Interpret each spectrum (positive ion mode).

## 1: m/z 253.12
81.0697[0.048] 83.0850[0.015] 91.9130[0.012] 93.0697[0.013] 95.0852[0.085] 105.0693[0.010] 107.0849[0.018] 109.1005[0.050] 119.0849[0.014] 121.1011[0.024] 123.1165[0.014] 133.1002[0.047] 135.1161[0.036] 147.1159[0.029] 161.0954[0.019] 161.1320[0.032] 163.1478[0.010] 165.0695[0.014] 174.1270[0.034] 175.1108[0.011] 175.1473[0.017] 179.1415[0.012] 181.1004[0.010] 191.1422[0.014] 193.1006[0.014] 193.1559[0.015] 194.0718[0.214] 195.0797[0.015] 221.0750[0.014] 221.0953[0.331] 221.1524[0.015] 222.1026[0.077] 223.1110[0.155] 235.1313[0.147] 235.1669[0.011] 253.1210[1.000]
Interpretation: Low-mass fragments fit 174.1270 C12H16N+, 161.1320 C12H17+, 147.1159 C11H15+, 135.1161 C10H15+, 133.1002 C10H13+, 121.1011 C9H13+, 109.1005 C8H13+, 107.0849 C8H11+, 95.0852 C7H11+, 81.0697 C6H9+. No confident formula. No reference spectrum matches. Elutes at 619 s.

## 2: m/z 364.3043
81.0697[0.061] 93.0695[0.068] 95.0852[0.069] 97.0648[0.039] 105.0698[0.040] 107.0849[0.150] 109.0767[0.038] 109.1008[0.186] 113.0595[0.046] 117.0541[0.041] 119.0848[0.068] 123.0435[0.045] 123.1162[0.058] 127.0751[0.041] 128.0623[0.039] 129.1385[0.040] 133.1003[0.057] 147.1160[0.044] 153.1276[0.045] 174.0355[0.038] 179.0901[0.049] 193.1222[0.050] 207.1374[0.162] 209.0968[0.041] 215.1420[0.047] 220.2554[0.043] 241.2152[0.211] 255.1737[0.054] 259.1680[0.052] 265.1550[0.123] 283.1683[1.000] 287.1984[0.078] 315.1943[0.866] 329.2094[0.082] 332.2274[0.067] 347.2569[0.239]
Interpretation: Low-mass fragments fit 133.1003 C10H13+, 123.1162 C9H15+, 119.0848 C9H11+, 109.1008 C8H13+, 107.0849 C8H11+, 95.0852 C7H11+, 93.0695 C7H9+, 81.0697 C6H9+. No confident formula. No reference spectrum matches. Elutes at 639 s.

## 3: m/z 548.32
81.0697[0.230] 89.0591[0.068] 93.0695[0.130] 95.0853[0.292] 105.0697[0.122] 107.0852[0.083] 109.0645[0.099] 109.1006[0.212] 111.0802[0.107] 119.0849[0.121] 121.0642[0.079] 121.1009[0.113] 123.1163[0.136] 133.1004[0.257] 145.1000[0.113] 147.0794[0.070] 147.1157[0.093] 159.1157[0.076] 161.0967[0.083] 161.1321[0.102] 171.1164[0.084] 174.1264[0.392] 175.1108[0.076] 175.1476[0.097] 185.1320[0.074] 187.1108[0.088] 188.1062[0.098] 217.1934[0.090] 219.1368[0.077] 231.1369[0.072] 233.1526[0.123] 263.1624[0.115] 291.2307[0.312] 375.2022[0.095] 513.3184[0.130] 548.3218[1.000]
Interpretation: Low-mass fragments fit 174.1264 C12H16N+, 171.1164 C13H15+, 161.1321 C12H17+, 159.1157 C12H15+, 147.1157 C11H15+, 147.0794 C10H11O+, 145.1000 C11H13+, 133.1004 C10H13+, 123.1163 C9H15+, 121.1009 C9H13+, 121.0642 C8H9O+, 119.0849 C9H11+, 111.0802 C7H11O+, 109.1006 C8H13+, 109.0645 C7H9O+, 107.0852 C8H11+, 105.0697 C8H9+, 95.0853 C7H11+, 93.0695 C7H9+, 89.0591 C4H9O2+, 81.0697 C6H9+. No confident formula. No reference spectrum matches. Elutes at 641 s.

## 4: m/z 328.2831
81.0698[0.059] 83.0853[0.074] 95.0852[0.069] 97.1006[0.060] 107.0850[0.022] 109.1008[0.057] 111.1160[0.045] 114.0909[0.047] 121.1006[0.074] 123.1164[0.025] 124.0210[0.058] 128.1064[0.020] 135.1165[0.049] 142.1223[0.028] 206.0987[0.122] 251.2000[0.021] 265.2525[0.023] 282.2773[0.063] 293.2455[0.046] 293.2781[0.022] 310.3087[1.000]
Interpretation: Low-mass fragments fit 121.1006 C9H13+, 109.1008 C8H13+, 97.1006 C7H13+, 95.0852 C7H11+, 83.0853 C6H11+, 81.0698 C6H9+. No confident formula. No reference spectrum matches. Elutes at 647 s.

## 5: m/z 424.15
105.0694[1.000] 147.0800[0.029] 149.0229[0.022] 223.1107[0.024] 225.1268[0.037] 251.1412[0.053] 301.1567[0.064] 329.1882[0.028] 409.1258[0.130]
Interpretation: Low-mass fragments fit 105.0694 C8H9+. No confident formula. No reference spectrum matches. Elutes at 659 s.

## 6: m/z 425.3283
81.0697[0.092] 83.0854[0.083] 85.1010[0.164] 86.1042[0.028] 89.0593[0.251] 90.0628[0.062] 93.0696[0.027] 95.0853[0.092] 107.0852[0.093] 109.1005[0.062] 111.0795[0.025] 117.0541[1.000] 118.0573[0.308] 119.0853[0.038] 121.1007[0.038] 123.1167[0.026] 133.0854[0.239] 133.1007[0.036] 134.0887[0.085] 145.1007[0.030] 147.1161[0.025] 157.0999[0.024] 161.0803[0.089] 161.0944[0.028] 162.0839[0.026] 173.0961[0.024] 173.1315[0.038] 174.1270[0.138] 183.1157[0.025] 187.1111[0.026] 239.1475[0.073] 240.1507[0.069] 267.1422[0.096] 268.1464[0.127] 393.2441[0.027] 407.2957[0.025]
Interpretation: Ion formula probably C21H46NO7+. What was isolated is the M+1 isotope of that ion. Elutes at 636 s.

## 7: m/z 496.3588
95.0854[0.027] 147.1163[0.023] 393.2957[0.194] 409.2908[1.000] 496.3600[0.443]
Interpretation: No confident formula. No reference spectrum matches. Elutes at 636 s.

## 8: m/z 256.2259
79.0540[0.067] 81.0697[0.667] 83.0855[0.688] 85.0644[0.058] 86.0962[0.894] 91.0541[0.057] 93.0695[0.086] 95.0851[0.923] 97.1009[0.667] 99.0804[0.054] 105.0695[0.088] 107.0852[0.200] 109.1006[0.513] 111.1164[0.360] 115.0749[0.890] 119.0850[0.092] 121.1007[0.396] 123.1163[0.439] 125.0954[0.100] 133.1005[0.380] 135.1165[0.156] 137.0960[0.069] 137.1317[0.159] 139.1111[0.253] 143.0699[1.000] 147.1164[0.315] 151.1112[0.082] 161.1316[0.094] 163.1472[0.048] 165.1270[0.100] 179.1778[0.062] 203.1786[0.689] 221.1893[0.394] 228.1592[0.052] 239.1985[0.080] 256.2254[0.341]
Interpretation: Low-mass fragments fit 139.1111 C9H15O+, 137.1317 C10H17+, 125.0954 C8H13O+, 123.1163 C9H15+, 115.0749 C6H11O2+, 111.1164 C8H15+, 109.1006 C8H13+, 99.0804 C6H11O+, 97.1009 C7H13+, 95.0851 C7H11+, 86.0962 C5H12N+, 85.0644 C5H9O+, 83.0855 C6H11+, 81.0697 C6H9+. No confident formula. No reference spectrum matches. Elutes at 609 s.

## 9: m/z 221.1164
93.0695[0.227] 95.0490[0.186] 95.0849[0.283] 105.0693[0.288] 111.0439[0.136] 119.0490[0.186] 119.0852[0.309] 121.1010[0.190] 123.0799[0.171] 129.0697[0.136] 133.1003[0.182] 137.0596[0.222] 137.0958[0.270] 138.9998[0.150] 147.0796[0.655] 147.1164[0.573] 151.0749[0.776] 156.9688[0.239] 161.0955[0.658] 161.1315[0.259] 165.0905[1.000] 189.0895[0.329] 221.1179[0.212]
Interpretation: Low-mass fragments fit 165.0905 C10H13O2+, 161.1315 C12H17+, 151.0749 C9H11O2+, 147.1164 C11H15+, 137.0958 C9H13O+, 137.0596 C8H9O2+, 133.1003 C10H13+, 129.0697 C10H9+, 123.0799 C8H11O+, 121.1010 C9H13+, 119.0852 C9H11+, 111.0439 C6H7O2+, 105.0693 C8H9+, 95.0849 C7H11+, 95.0490 C6H7O+, 93.0695 C7H9+. No confident formula. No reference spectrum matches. Elutes at 623 s.

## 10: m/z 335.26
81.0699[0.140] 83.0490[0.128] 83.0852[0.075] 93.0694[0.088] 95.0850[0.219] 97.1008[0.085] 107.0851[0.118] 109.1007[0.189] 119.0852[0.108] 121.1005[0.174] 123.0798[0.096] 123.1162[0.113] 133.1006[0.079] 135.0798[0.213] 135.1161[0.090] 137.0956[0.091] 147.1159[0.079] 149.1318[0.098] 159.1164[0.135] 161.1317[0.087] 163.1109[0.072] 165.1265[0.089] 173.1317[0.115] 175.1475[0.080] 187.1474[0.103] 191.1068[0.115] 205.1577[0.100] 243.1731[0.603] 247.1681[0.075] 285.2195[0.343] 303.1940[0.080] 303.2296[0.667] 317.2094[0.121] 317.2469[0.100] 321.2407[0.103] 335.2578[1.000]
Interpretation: Low-mass fragments fit 135.1161 C10H15+, 135.0798 C9H11O+, 133.1006 C10H13+, 123.1162 C9H15+, 123.0798 C8H11O+, 121.1005 C9H13+, 119.0852 C9H11+, 109.1007 C8H13+, 107.0851 C8H11+, 97.1008 C7H13+, 95.0850 C7H11+, 93.0694 C7H9+, 83.0852 C6H11+, 83.0490 C5H7O+, 81.0699 C6H9+. No confident formula. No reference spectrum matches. Elutes at 639 s.

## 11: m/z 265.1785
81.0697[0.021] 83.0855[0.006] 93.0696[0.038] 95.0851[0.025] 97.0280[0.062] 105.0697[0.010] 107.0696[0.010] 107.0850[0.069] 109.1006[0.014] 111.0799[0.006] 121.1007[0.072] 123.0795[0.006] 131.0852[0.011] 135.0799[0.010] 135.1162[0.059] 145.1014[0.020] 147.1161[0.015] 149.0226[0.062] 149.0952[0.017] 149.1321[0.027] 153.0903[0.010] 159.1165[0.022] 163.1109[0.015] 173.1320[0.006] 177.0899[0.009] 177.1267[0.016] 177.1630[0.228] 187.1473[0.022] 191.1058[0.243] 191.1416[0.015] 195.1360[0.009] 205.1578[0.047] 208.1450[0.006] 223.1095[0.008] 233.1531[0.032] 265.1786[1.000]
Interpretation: Low-mass fragments fit 163.1109 C11H15O+, 159.1165 C12H15+, 149.1321 C11H17+, 149.0952 C10H13O+, 147.1161 C11H15+, 135.1162 C10H15+, 121.1007 C9H13+, 109.1006 C8H13+, 107.0850 C8H11+, 97.0280 C5H5O2+, 95.0851 C7H11+, 93.0696 C7H9+, 81.0697 C6H9+. No confident formula. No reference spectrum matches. Elutes at 619 s.

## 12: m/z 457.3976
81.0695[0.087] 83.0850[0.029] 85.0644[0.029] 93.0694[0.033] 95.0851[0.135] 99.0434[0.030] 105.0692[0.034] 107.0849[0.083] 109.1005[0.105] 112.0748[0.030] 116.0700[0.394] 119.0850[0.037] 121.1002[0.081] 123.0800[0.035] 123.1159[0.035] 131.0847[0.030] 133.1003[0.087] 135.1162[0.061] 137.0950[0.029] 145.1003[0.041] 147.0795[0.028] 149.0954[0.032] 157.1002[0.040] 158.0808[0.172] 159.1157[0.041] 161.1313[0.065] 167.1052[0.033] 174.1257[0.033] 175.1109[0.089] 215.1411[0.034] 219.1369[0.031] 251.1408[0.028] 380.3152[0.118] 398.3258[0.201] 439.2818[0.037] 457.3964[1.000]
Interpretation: Low-mass fragments fit 161.1313 C12H17+, 159.1157 C12H15+, 158.0808 C7H12NO3+, 157.1002 C12H13+, 149.0954 C10H13O+, 145.1003 C11H13+, 135.1162 C10H15+, 133.1003 C10H13+, 131.0847 C10H11+, 123.1159 C9H15+, 123.0800 C8H11O+, 121.1002 C9H13+, 119.0850 C9H11+, 116.0700 C5H10NO2+, 109.1005 C8H13+, 107.0849 C8H11+, 105.0692 C8H9+, 99.0434 C5H7O2+, 95.0851 C7H11+, 93.0694 C7H9+, 85.0644 C5H9O+, 83.0850 C6H11+, 81.0695 C6H9+. No confident formula. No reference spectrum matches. Elutes at 612 s.

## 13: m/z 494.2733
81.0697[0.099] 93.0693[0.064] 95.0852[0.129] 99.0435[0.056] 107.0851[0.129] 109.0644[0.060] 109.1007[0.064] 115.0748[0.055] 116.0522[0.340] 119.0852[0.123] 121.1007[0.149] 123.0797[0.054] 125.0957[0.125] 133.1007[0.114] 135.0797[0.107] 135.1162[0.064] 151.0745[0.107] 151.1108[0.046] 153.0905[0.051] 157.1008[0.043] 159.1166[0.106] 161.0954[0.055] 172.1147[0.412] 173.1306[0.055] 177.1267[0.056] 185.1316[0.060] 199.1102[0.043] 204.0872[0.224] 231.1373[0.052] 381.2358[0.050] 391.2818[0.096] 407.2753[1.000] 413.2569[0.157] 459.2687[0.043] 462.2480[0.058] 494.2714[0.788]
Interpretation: Low-mass fragments fit 159.1166 C12H15+, 153.0905 C9H13O2+, 135.1162 C10H15+, 135.0797 C9H11O+, 133.1007 C10H13+, 125.0957 C8H13O+, 123.0797 C8H11O+, 121.1007 C9H13+, 119.0852 C9H11+, 115.0748 C6H11O2+, 109.1007 C8H13+, 109.0644 C7H9O+, 107.0851 C8H11+, 99.0435 C5H7O2+, 95.0852 C7H11+, 93.0693 C7H9+, 81.0697 C6H9+. No confident formula. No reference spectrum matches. Elutes at 609 s.

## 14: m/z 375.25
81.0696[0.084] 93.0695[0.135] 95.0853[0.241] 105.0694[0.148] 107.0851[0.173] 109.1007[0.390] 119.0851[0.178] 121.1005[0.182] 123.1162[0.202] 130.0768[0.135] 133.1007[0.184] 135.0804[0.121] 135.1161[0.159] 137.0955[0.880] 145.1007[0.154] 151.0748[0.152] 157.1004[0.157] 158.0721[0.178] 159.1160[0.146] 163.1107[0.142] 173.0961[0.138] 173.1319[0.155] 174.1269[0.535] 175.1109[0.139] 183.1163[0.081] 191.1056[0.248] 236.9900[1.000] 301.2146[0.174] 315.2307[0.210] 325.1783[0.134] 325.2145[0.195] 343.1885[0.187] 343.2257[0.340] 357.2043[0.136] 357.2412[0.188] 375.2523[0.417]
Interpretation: Low-mass fragments fit 174.1269 C12H16N+, 173.1319 C13H17+, 163.1107 C11H15O+, 159.1160 C12H15+, 157.1004 C12H13+, 151.0748 C9H11O2+, 145.1007 C11H13+, 137.0955 C9H13O+, 135.1161 C10H15+, 135.0804 C9H11O+, 133.1007 C10H13+, 123.1162 C9H15+, 121.1005 C9H13+, 119.0851 C9H11+, 109.1007 C8H13+, 107.0851 C8H11+, 105.0694 C8H9+, 95.0853 C7H11+, 93.0695 C7H9+, 81.0696 C6H9+. No confident formula. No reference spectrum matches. Elutes at 616 s.

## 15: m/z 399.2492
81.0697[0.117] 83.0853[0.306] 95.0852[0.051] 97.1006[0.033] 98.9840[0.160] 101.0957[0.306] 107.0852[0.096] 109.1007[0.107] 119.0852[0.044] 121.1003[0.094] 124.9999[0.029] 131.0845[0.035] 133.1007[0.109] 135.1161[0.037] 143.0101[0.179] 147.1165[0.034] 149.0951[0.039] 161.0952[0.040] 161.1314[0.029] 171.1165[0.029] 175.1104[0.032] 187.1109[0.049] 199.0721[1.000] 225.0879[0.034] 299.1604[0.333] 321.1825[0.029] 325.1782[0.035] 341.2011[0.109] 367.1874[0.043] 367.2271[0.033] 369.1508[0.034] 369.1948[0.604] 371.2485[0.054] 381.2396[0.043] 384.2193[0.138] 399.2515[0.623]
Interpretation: Low-mass fragments fit 133.1007 C10H13+, 121.1003 C9H13+, 109.1007 C8H13+, 107.0852 C8H11+, 101.0957 C6H13O+, 95.0852 C7H11+, 83.0853 C6H11+, 81.0697 C6H9+. No confident formula. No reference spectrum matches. Elutes at 630 s.

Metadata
Source given for the study: environmental samples
Acquired on: Q Exactive
Study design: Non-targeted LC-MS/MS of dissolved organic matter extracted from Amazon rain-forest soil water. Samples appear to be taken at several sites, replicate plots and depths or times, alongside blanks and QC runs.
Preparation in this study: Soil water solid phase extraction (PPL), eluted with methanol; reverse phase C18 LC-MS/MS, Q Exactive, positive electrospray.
Material: soil dissolved organic matter
Extract: solid phase extraction (PPL), methanol
Method: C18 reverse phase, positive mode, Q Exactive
Project: Soil DOM
